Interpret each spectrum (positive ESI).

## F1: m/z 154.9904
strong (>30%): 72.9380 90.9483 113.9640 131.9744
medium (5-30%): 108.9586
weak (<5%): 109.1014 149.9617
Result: Likely inorganic or metal-containing ion. Retention time: 3.6 min.

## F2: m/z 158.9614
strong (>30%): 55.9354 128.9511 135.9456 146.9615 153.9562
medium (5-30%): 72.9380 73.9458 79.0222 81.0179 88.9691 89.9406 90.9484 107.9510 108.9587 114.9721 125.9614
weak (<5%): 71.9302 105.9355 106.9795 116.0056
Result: Likely inorganic or metal-containing ion. Retention time: 3.5 min.

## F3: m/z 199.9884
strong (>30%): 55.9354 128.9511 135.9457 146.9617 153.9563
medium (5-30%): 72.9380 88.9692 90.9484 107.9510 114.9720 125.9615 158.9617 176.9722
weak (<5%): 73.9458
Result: Likely inorganic or metal-containing ion. Retention time: 3.6 min.

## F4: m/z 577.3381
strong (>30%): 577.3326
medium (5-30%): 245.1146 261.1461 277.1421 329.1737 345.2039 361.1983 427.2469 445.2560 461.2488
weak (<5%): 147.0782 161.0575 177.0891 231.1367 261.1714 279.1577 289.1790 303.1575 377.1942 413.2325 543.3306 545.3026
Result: C30H50NaO9+; most likely C30H50O9 as [M+Na]+. No structure assigned. Retention time: 3.5 min.
Assigned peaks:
- 577.3326 C30H50NaO9+ (precursor)
- 445.2560 C24H38NaO6+
- 427.2469 C24H36NaO5+
- 413.2325 C23H34NaO5+
- 377.1942 C19H30NaO6+
- 361.1983 C19H30NaO5+
- 345.2039 C19H30NaO4+
- 329.1737 C18H26NaO4+
- 303.1575 C16H24NaO4+
- 279.1577 C14H24NaO4+
- 277.1421 C14H22NaO4+
- 261.1714 C13H25O5+
- 261.1461 C14H22NaO3+
- 245.1146 C13H18NaO3+
- 231.1367 C13H20NaO2+
- 177.0891 C9H14NaO2+
- 161.0575 C8H10NaO2+
- 147.0782 C8H12NaO+

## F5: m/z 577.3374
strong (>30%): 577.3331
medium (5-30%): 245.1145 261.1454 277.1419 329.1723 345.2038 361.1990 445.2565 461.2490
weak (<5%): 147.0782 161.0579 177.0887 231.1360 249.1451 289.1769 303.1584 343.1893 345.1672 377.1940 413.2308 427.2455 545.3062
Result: C30H50NaO9+; most likely C30H50O9 as [M+Na]+. No structure assigned. Retention time: 3.6 min.
Assigned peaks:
- 577.3331 C30H50NaO9+ (precursor)
- 445.2565 C24H38NaO6+
- 427.2455 C24H36NaO5+
- 413.2308 C23H34NaO5+
- 377.1940 C19H30NaO6+
- 361.1990 C19H30NaO5+
- 345.2038 C19H30NaO4+
- 345.1672 C18H26NaO5+
- 343.1893 C19H28NaO4+
- 329.1723 C18H26NaO4+
- 289.1769 C16H26NaO3+
- 277.1419 C14H22NaO4+
- 261.1454 C14H22NaO3+
- 245.1145 C13H18NaO3+
- 231.1360 C13H20NaO2+
- 177.0887 C9H14NaO2+
- 161.0579 C8H10NaO2+
- 147.0782 C8H12NaO+

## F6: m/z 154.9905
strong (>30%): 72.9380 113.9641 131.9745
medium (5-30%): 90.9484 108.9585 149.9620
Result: Likely inorganic or metal-containing ion. Retention time: 3.6 min.

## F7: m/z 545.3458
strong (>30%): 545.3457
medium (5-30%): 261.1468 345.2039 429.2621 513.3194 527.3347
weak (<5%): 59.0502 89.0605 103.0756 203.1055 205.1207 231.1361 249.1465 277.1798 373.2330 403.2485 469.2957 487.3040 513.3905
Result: C30H50NaO7+; most likely C30H50O7 as [M+Na]+. No structure assigned. Retention time: 3.5 min.
Assigned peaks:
- 545.3457 C30H50NaO7+ (precursor)
- 527.3347 C30H48NaO6+
- 513.3194 C29H46NaO6+
- 429.2621 C24H38NaO5+
- 345.2039 C19H30NaO4+
- 277.1798 C17H25O3+
- 261.1468 C14H22NaO3+
- 249.1465 C13H22NaO3+
- 231.1361 C13H20NaO2+
- 205.1207 C11H18NaO2+
- 203.1055 C11H16NaO2+
- 103.0756 C5H11O2+
- 59.0502 C3H7O+

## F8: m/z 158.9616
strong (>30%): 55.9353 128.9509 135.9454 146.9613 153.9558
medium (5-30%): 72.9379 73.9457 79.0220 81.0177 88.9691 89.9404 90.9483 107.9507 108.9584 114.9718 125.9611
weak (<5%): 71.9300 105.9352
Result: Likely inorganic or metal-containing ion. Retention time: 3.6 min.

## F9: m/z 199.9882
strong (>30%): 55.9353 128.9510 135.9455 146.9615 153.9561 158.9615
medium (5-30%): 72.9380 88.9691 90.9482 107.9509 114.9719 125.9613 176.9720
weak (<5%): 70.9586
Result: Likely inorganic or metal-containing ion. Retention time: 3.6 min.

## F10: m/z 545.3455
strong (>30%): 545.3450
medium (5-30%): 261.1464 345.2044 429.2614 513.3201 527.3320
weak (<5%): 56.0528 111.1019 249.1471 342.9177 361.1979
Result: C30H50NaO7+; most likely C30H50O7 as [M+Na]+. No structure assigned. Retention time: 3.5 min.
Candidates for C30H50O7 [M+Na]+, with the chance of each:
- CC1(CCC(O)C(C)(C)O)C=CCC(C)(C2CCC3OC(C4(C)CCC(O)C(C)(C)O4)=CCC3(C)O2)O1, p=0.10
- other, p=0.90
Assigned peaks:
- 545.3450 C30H50NaO7+ (precursor)
- 513.3201 C29H46NaO6+
- 429.2614 C24H38NaO5+
- 361.1979 C19H30NaO5+
- 345.2044 C19H30NaO4+
- 261.1464 C14H22NaO3+
- 249.1471 C13H22NaO3+

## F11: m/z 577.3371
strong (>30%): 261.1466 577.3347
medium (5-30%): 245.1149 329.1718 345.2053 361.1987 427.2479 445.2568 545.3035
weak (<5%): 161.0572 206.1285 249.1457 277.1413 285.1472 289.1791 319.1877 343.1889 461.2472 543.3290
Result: C30H50NaO9+; most likely C30H50O9 as [M+Na]+. No structure assigned. Retention time: 3.5 min.
Assigned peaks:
- 577.3347 C30H50NaO9+ (precursor)
- 445.2568 C24H38NaO6+
- 427.2479 C24H36NaO5+
- 361.1987 C19H30NaO5+
- 343.1889 C19H28NaO4+
- 329.1718 C18H26NaO4+
- 319.1877 C17H28NaO4+
- 285.1472 C16H22NaO3+
- 277.1413 C14H22NaO4+
- 261.1466 C14H22NaO3+
- 249.1457 C13H22NaO3+
- 245.1149 C13H18NaO3+
- 161.0572 C8H10NaO2+

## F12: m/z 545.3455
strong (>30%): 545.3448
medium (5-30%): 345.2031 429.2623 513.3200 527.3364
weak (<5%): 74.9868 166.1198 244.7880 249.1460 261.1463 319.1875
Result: C30H50NaO7+; most likely C30H50O7 as [M+Na]+. No structure assigned. Retention time: 3.4 min.
Candidates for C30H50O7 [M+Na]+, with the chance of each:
- CC1(CCC(O)C(C)(C)O)C=CCC(C)(C2CCC3OC(C4(C)CCC(O)C(C)(C)O4)=CCC3(C)O2)O1, p=0.10
- other, p=0.90
Assigned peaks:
- 545.3448 C30H50NaO7+ (precursor)
- 527.3364 C30H48NaO6+
- 513.3200 C29H46NaO6+
- 429.2623 C24H38NaO5+
- 345.2031 C19H30NaO4+
- 319.1875 C17H28NaO4+
- 261.1463 C14H22NaO3+
- 249.1460 C13H22NaO3+

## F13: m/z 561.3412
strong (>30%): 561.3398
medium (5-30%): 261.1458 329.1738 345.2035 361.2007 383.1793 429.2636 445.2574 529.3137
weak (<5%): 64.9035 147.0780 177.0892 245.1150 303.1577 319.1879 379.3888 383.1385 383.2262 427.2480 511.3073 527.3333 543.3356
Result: Tentative composition C30H50NaO8+. Retention time: 3.4 min.
Assigned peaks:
- 561.3398 C30H50NaO8+ (precursor)
- 529.3137 C29H46NaO7+
- 445.2574 C24H38NaO6+
- 429.2636 C24H38NaO5+
- 427.2480 C24H36NaO5+
- 345.2035 C19H30NaO4+
- 329.1738 C18H26NaO4+
- 319.1879 C17H28NaO4+
- 303.1577 C16H24NaO4+
- 261.1458 C14H22NaO3+
- 245.1150 C13H18NaO3+
- 177.0892 C9H14NaO2+
- 147.0780 C8H12NaO+

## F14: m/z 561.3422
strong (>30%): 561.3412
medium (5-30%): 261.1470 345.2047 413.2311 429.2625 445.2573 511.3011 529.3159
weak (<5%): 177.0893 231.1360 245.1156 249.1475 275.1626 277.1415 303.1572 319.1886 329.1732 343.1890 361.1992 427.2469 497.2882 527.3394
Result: Tentative composition C30H50NaO8+. Retention time: 3.6 min.
Assigned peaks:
- 561.3412 C30H50NaO8+ (precursor)
- 529.3159 C29H46NaO7+
- 445.2573 C24H38NaO6+
- 429.2625 C24H38NaO5+
- 427.2469 C24H36NaO5+
- 413.2311 C23H34NaO5+
- 361.1992 C19H30NaO5+
- 343.1890 C19H28NaO4+
- 329.1732 C18H26NaO4+
- 319.1886 C17H28NaO4+
- 303.1572 C16H24NaO4+
- 277.1415 C14H22NaO4+
- 275.1626 C15H24NaO3+
- 261.1470 C14H22NaO3+
- 249.1475 C13H22NaO3+
- 245.1156 C13H18NaO3+
- 231.1360 C13H20NaO2+
- 177.0893 C9H14NaO2+

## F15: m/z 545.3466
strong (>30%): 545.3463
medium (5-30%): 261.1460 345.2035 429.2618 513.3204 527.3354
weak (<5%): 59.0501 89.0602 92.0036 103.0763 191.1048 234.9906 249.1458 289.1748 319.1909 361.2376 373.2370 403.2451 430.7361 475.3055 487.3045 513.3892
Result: Ion formula C32H49O7+; adduct and structure open. A better scan would help confirm this. Retention time: 3.6 min.

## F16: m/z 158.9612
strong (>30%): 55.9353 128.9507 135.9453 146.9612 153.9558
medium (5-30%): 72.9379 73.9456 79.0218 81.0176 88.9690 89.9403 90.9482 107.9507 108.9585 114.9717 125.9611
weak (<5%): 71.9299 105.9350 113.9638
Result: Likely inorganic or metal-containing ion. Retention time: 3.5 min.

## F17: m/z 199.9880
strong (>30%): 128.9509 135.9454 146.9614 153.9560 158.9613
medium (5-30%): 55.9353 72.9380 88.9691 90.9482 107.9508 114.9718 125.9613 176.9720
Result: Likely inorganic or metal-containing ion. Retention time: 3.5 min.

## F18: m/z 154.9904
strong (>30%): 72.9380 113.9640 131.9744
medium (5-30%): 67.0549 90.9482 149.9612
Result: Likely inorganic or metal-containing ion. Retention time: 3.5 min.

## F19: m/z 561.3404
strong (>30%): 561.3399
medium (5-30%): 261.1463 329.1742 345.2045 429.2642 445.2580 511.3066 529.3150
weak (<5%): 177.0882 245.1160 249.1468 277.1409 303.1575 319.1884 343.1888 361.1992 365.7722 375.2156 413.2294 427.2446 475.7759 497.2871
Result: Tentative composition C30H50NaO8+. Retention time: 3.6 min.
Assigned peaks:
- 561.3399 C30H50NaO8+ (precursor)
- 529.3150 C29H46NaO7+
- 445.2580 C24H38NaO6+
- 429.2642 C24H38NaO5+
- 427.2446 C24H36NaO5+
- 413.2294 C23H34NaO5+
- 361.1992 C19H30NaO5+
- 345.2045 C19H30NaO4+
- 343.1888 C19H28NaO4+
- 329.1742 C18H26NaO4+
- 319.1884 C17H28NaO4+
- 303.1575 C16H24NaO4+
- 277.1409 C14H22NaO4+
- 261.1463 C14H22NaO3+
- 249.1468 C13H22NaO3+
- 245.1160 C13H18NaO3+
- 177.0882 C9H14NaO2+

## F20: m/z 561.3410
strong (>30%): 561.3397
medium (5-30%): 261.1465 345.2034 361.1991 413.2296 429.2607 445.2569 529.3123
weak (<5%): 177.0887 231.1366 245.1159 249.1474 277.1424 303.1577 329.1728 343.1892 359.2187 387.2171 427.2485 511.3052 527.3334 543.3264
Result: Tentative composition C30H50NaO8+. Retention time: 3.5 min.
Assigned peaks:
- 561.3397 C30H50NaO8+ (precursor)
- 529.3123 C29H46NaO7+
- 445.2569 C24H38NaO6+
- 429.2607 C24H38NaO5+
- 427.2485 C24H36NaO5+
- 413.2296 C23H34NaO5+
- 387.2171 C21H32NaO5+
- 361.1991 C19H30NaO5+
- 359.2187 C20H32NaO4+
- 345.2034 C19H30NaO4+
- 343.1892 C19H28NaO4+
- 329.1728 C18H26NaO4+
- 303.1577 C16H24NaO4+
- 261.1465 C14H22NaO3+
- 249.1474 C13H22NaO3+
- 245.1159 C13H18NaO3+
- 231.1366 C13H20NaO2+
- 177.0887 C9H14NaO2+

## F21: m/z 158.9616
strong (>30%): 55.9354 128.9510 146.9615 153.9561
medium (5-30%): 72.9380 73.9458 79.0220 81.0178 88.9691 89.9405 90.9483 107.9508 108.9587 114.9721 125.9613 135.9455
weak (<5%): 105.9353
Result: Likely inorganic or metal-containing ion. Retention time: 3.5 min.

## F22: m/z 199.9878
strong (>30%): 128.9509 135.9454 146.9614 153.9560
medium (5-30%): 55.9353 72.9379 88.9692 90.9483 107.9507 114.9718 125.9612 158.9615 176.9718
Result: Likely inorganic or metal-containing ion. Retention time: 3.5 min.

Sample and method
Species: Balakata baccata
Acquired on: Q Exactive
Study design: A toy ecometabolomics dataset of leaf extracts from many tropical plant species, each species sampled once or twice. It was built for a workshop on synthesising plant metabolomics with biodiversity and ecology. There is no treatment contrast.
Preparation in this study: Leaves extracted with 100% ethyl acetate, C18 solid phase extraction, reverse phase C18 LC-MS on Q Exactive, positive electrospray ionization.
Material: leaves
Method: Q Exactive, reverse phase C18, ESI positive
Extract: ethyl acetate (100%)
Title: sdiv ecometabolomics toydataset
Tags: ecometabolomics
